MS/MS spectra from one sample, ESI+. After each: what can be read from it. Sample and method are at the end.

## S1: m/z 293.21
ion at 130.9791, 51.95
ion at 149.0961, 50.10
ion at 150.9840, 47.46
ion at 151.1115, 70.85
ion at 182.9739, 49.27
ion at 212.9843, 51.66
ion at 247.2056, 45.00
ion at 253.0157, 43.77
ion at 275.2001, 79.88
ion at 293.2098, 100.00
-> By mass alone: 151.1115 C10H15O+, 149.0961 C10H13O+. RT 320 s.

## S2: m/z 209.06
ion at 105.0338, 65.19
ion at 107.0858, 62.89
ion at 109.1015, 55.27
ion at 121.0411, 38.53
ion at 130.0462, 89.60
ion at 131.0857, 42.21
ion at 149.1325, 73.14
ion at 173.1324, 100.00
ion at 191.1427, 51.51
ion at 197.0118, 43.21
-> Possibly a dimer of the ion at 105.0338. By mass alone: 131.0857 C10H11+. RT 320 s.

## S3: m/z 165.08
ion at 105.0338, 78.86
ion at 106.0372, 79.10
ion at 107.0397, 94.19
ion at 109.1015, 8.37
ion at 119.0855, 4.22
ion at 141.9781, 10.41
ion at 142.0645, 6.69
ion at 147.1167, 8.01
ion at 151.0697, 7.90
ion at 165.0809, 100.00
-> Not annotated. RT 320 s.

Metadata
The study covers: Homo sapiens, Felis catus
Acquired on: qExactive
Study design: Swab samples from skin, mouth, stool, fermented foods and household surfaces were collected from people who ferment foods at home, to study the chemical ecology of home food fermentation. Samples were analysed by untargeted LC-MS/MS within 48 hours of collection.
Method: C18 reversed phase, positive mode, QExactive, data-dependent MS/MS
Extract: 70% methanol swab extract
Dataset: Fermentation Festival Samples GNPS
Tags: Fermentation
